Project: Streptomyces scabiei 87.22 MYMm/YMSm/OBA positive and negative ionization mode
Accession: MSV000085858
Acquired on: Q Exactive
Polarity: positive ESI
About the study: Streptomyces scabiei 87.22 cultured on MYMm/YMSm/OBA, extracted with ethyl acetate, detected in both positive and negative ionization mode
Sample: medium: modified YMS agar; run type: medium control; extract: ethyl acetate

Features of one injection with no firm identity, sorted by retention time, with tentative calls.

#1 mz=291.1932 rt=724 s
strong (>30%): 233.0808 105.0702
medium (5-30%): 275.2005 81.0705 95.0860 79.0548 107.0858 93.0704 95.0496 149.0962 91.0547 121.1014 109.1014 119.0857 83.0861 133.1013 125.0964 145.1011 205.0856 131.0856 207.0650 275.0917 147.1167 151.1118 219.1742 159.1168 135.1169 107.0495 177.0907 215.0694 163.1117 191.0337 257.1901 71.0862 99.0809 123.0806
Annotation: Low-mass fragments fit 151.1118 C10H15O+, 135.1169 C10H15+, 125.0964 C8H13O+, 123.0806 C8H11O+, 121.1014 C9H13+, 109.1014 C8H13+, 107.0858 C8H11+, 99.0809 C6H11O+, 95.0860 C7H11+, 95.0496 C6H7O+, 93.0704 C7H9+, 91.0547 C7H7+, 83.0861 C6H11+, 81.0705 C6H9+, 79.0548 C6H7+.

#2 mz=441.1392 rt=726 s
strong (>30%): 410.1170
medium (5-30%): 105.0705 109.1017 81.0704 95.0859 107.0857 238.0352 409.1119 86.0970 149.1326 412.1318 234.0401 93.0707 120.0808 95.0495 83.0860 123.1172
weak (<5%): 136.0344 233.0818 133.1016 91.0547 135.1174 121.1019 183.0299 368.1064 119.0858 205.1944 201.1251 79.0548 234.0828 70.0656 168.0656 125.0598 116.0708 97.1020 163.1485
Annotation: Low-mass fragments fit 149.1326 C11H17+, 123.1172 C9H15+, 120.0808 C8H10N+, 109.1017 C8H13+, 107.0857 C8H11+, 105.0705 C8H9+, 95.0859 C7H11+, 95.0495 C6H7O+, 86.0970 C5H12N+, 83.0860 C6H11+, 81.0704 C6H9+.

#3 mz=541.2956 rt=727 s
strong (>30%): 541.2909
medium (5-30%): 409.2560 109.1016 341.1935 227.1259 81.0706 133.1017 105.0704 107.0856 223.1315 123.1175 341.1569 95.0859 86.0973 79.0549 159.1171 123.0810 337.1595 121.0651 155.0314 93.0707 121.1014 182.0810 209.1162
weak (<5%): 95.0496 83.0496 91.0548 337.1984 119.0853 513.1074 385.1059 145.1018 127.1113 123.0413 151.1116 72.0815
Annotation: Low-mass fragments fit 159.1171 C12H15+, 151.1116 C10H15O+, 145.1018 C11H13+, 133.1017 C10H13+, 123.1175 C9H15+, 123.0810 C8H11O+, 121.1014 C9H13+, 121.0651 C8H9O+, 119.0853 C9H11+, 109.1016 C8H13+, 107.0856 C8H11+, 105.0704 C8H9+, 95.0859 C7H11+, 95.0496 C6H7O+, 91.0548 C7H7+, 83.0496 C5H7O+.
